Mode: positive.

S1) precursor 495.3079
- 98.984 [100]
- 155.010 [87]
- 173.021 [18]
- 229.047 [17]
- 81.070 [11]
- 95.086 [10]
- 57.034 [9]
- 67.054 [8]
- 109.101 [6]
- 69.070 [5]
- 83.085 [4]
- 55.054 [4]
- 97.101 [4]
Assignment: Likely formula C24H47O8P ([M+H]+, ion C24H48O8P+). Likely class: Glycerophospholipids. (p = 0.99). It comes off at 8.3 min.
Annotated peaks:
229.047 C6H14O7P+
173.021 C3H10O6P+
155.010 C3H8O5P+
109.101 C8H13+
98.984 H4O4P+
97.101 C7H13+
95.086 C7H11+
83.085 C6H11+
81.070 C6H9+
69.070 C5H9+
67.054 C5H7+
57.034 C3H5O+
55.054 C4H7+

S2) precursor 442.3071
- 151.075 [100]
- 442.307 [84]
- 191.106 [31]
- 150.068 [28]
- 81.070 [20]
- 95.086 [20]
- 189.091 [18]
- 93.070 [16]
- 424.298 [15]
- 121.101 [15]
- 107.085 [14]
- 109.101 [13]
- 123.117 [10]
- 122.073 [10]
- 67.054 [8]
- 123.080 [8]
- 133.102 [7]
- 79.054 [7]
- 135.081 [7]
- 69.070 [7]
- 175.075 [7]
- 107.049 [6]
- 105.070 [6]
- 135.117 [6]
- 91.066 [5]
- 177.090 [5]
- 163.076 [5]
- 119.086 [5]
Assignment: Mass differences fit H2O to 424.298. By mass alone: 135.117 C10H15+, 135.081 C9H11O+, 133.102 C10H13+, 123.117 C9H15+, 123.080 C8H11O+, 121.101 C9H13+, 109.101 C8H13+, 107.085 C8H11+, 107.049 C7H7O+, 105.070 C8H9+, 95.086 C7H11+, 93.070 C7H9+, 81.070 C6H9+, 79.054 C6H7+, 69.070 C5H9+, 67.054 C5H7+. Ranked ion formulas (unconfirmed): C26H40N3O3+ (score 0.46, explains 95%); C24H45NO4P+ (score 0.27, explains 100%). It comes off at 8.3 min.

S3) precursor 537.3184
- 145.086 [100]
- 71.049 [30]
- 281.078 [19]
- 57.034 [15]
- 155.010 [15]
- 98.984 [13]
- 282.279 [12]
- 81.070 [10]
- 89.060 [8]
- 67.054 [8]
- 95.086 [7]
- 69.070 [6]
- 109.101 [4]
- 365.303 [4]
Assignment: Best ion formula, uncertain: C26H50O9P+. It comes off at 8.3 min.
Annotated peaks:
281.078 C10H18O7P+
155.010 C3H8O5P+
145.086 C7H13O3+
109.101 C8H13+
98.984 H4O4P+
95.086 C7H11+
89.060 C4H9O2+
81.070 C6H9+
71.049 C4H7O+
69.070 C5H9+
67.054 C5H7+
57.034 C3H5O+

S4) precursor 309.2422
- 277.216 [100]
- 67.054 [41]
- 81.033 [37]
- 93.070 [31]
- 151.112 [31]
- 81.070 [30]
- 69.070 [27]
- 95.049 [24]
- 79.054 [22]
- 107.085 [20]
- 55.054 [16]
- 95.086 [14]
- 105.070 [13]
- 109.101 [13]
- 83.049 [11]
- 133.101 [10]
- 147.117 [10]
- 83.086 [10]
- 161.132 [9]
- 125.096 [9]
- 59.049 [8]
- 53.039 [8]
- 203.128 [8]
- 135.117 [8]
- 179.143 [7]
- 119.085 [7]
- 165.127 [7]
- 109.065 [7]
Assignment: A weak lead: FA 18:3;O methyl ester, C19H32O3, [M+H]+. (p = 0.63). It comes off at 8.3 min.
Annotated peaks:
277.216 C18H29O2+
179.143 C12H19O+
165.127 C11H17O+
161.132 C12H17+
151.112 C10H15O+
147.117 C11H15+
135.117 C10H15+
133.101 C10H13+
125.096 C8H13O+
119.085 C9H11+
109.101 C8H13+
109.065 C7H9O+
107.085 C8H11+
105.070 C8H9+
95.086 C7H11+
95.049 C6H7O+
93.070 C7H9+
83.086 C6H11+
83.049 C5H7O+
81.070 C6H9+
81.033 C5H5O+
79.054 C6H7+
69.070 C5H9+
67.054 C5H7+
59.049 C3H7O+
55.054 C4H7+
53.039 C4H5+

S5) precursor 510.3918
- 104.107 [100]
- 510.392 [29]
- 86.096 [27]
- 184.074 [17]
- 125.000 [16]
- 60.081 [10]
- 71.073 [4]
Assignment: Likely formula C26H56NO6P ([M+H]+, ion C26H57NO6P+). Likely class: Glycerophospholipids. (p = 0.91). It comes off at 8.4 min.
Annotated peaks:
510.392 C26H57NO6P+ precursor
184.074 C5H15NO4P+
125.000 C2H6O4P+
104.107 C5H14NO+
86.096 C5H12N+
60.081 C3H10N+

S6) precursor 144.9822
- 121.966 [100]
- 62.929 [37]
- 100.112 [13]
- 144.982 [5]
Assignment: Likely inorganic or metal-containing ion. (p = 0.80). It comes off at 8.4 min.

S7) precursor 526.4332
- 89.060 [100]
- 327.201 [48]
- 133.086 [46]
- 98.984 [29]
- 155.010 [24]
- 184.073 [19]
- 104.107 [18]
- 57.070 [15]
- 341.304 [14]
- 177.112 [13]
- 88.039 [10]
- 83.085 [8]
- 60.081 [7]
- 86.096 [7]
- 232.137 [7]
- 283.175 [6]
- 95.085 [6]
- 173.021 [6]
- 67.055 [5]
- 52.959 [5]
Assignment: Likely formula C27H56O8 ([M+NH4]+, ion C27H60NO8+). Likely class: Organooxygen compounds. (p = 0.89). It comes off at 8.4 min.
Annotated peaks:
327.201 C14H31O8+
283.175 C12H27O7+
184.073 C9H12O4+•
95.085 C7H11+
83.085 C6H11+
67.055 C5H7+
57.070 C4H9+
Structure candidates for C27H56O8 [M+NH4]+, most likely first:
CCCCCCCCCCCCCOCCOCCOCCOCCOCCOCCOCCO 19%
CCCCCCCCCCCC(C)OCCOCCOCCOCCOCCOCCOCCO (in silico) 10%
something else 71%

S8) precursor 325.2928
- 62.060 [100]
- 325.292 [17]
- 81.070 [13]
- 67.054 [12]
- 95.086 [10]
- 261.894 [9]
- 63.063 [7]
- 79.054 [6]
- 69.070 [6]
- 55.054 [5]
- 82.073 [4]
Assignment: Probably NAE 18:2, C20H37NO2, as [M+H]+. What was isolated is the M+1 isotope of that ion. (p = 0.89). It comes off at 8.4 min.

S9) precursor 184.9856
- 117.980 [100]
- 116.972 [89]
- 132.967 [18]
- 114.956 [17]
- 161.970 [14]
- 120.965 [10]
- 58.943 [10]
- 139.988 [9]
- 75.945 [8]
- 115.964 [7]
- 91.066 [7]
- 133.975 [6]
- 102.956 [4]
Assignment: Likely inorganic or metal-containing ion. (p = 0.80). It comes off at 8.4 min.

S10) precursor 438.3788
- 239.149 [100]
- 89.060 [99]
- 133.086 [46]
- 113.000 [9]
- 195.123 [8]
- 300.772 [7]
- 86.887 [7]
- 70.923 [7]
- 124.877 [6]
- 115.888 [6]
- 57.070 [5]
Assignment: Likely formula C23H48O6 ([M+NH4]+, ion C23H52NO6+). Likely class: Organooxygen compounds. (p = 0.87). It comes off at 8.5 min.
Annotated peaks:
239.149 C10H23O6+
195.123 C8H19O5+
57.070 C4H9+
Structure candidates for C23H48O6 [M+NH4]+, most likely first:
2-[2-[2-[2-(2-tridecoxyethoxy)ethoxy]ethoxy]ethoxy]ethanol, CCCCCCCCCCCCCOCCOCCOCCOCCOCCO 13%
CCCCCCCCCCCC(C)OCCOCCOCCOCCOCCO (in silico) 8%
CCCCCCCC(CCCCC)OCCOCCOCCOCCOCCO 3%
something else 76%

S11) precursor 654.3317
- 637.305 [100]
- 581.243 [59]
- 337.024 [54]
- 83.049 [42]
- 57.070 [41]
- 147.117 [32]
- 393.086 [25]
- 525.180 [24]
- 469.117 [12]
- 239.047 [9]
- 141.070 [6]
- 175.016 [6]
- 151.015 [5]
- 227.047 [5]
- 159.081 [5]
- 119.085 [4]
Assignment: Tentatively CC(C)(C)c1ccc(OP2(=O)OCC3(CO2)COP(=O)(Oc2ccc(C(C)(C)C)cc2C(C)(C)C)OC3)c(C(C)(C)C)c1 (C33H50O8P2, [M+NH4]+). (p = 0.51). It comes off at 8.5 min.
Annotated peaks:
637.305 C33H51O8P2+
581.243 C29H43O8P2+
525.180 C25H35O8P2+
469.117 C21H27O8P2+
393.086 C15H23O8P2+
337.024 C11H15O8P2+
239.047 C11H12O4P+
227.047 C10H12O4P+
175.016 C6H8O4P+
159.081 C11H11O+
151.015 C4H8O4P+
147.117 C11H15+
141.070 C11H9+
119.085 C9H11+
83.049 C5H7O+
57.070 C4H9+
Structure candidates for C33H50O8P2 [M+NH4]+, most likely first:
CC(C)(C)c1ccc(OP2(=O)OCC3(CO2)COP(=O)(Oc2ccc(C(C)(C)C)cc2C(C)(C)C)OC3)c(C(C)(C)C)c1 51%
something else 49%

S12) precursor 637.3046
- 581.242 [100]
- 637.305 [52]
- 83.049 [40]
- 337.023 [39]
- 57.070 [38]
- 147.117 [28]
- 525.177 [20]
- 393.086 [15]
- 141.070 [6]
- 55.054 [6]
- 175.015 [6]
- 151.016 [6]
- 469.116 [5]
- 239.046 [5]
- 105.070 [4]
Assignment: Best ion formula, uncertain: C33H51O8P2+. (p = 0.66). It comes off at 8.5 min.
Annotated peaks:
637.305 C33H51O8P2+ precursor
581.242 C29H43O8P2+
393.086 C15H23O8P2+
337.023 C11H15O8P2+
239.046 C11H12O4P+
175.015 C6H8O4P+
151.016 C4H8O4P+
147.117 C11H15+
141.070 C11H9+
105.070 C8H9+
83.049 C5H7O+
57.070 C4H9+
55.054 C4H7+
Structure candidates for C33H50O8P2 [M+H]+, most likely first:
CC(C)(C)c1ccc(OP2(=O)OCC3(CO2)COP(=O)(Oc2ccc(C(C)(C)C)cc2C(C)(C)C)OC3)c(C(C)(C)C)c1 49%
something else 51%

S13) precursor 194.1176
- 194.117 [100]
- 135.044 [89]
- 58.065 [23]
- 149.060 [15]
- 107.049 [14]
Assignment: Tentatively (4-carboxyphenyl)methyl-trimethylazanium, C[N+](C)(C)Cc1ccc(C(=O)O)cc1 (C11H16NO2, [M]+). (p = 0.56). It comes off at 8.6 min.
Annotated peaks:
194.117 C11H16NO2+ precursor
149.060 C9H9O2+
135.044 C8H7O2+
107.049 C7H7O+
58.065 C3H8N+
Structure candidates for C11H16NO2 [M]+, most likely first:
(4-carboxyphenyl)methyl-trimethylazanium, C[N+](C)(C)Cc1ccc(C(=O)O)cc1 56%
(3-carboxyphenyl)methyl-trimethylazanium, C[N+](C)(C)Cc1cccc(C(=O)O)c1 6%
something else 38%

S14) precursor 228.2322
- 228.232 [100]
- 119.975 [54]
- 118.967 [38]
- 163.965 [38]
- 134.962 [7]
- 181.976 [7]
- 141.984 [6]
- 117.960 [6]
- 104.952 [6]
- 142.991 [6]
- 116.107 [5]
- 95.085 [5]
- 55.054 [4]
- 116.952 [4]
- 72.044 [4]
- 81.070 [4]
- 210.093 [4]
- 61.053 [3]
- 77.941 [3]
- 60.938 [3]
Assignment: Likely inorganic or metal-containing ion. (p = 0.80). It comes off at 8.6 min.

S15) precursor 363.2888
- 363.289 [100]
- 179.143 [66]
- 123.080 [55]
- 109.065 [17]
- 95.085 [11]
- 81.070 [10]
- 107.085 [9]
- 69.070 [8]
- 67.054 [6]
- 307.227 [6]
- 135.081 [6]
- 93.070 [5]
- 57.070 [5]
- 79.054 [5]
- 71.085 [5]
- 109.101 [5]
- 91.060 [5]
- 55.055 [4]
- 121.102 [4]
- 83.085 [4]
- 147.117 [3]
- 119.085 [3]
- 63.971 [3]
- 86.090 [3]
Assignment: [M+H]+ of C23H38O3; a weak lead is methyl 11-(3,4-dimethyl-5-pentylfuran-2-yl)undec-10-enoate, CCCCCc1oc(C=CCCCCCCCCC(=O)OC)c(C)c1C or something close to it. Likely class: Fatty Acyls. (p = 0.57). It comes off at 8.6 min.
Annotated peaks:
363.289 C23H39O3+ precursor
307.227 C19H31O3+
179.143 C12H19O+
147.117 C11H15+
135.081 C9H11O+
123.080 C8H11O+
121.102 C9H13+
119.085 C9H11+
109.101 C8H13+
109.065 C7H9O+
107.085 C8H11+
95.085 C7H11+
93.070 C7H9+
83.085 C6H11+
81.070 C6H9+
79.054 C6H7+
71.085 C5H11+
69.070 C5H9+
67.054 C5H7+
57.070 C4H9+
55.055 C4H7+
Structure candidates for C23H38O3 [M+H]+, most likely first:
methyl 11-(3,4-dimethyl-5-pentylfuran-2-yl)undec-10-enoate, CCCCCc1oc(C=CCCCCCCCCC(=O)OC)c(C)c1C 57%
something else 43%

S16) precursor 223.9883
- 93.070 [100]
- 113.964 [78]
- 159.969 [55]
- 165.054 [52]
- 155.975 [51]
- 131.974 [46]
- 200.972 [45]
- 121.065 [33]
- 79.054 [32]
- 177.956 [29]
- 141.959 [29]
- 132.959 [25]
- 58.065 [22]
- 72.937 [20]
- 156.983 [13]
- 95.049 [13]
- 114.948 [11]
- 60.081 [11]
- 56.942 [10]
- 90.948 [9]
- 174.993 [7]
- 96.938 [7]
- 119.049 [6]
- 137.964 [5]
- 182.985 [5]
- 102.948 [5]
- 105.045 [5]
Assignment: Likely inorganic or metal-containing ion. (p = 0.80). It comes off at 8.6 min.

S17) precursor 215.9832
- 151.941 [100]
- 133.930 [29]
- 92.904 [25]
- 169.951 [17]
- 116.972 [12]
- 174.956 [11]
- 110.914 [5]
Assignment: Likely inorganic or metal-containing ion. (p = 0.80). It comes off at 8.6 min.

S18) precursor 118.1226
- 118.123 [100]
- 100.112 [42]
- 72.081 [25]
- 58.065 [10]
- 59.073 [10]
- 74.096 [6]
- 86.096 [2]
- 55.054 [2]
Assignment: Tentatively N,N-Diethylethanolamine, CCN(CC)CCO (C6H15NO, [M+H]+). Likely class: Organonitrogen compounds. (p = 0.60). It comes off at 8.7 min.
Annotated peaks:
118.123 C6H16NO+ precursor
100.112 C6H14N+
86.096 C5H12N+
74.096 C4H12N+
72.081 C4H10N+
58.065 C3H8N+
55.054 C4H7+
Structure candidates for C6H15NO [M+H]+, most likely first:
N,N-Diethylethanolamine, CCN(CC)CCO 60%
something else 40%

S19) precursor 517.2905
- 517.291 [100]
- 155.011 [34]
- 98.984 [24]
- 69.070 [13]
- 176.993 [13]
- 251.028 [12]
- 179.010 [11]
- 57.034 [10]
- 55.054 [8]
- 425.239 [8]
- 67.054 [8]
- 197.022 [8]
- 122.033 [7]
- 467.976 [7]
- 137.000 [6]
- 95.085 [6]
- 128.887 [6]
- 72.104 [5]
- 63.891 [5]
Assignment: A weak lead: LPG O-18:2, C24H47O8P, [M+Na]+. A better scan would help confirm this. (p = 0.52). It comes off at 8.7 min.
Annotated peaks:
517.291 C24H47NaO8P+ precursor
251.028 C6H13NaO7P+
176.993 C3H7NaO5P+
95.085 C7H11+
69.070 C5H9+
67.054 C5H7+
57.034 C3H5O+
55.054 C4H7+

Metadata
Organism or sample type: Mus musculus
Instrument: Q Exactive
Extract: 70% methanol
Genotype: heterozygous Baat knockout
Material: feces
Dataset: BAAT knockout mouse metabolome
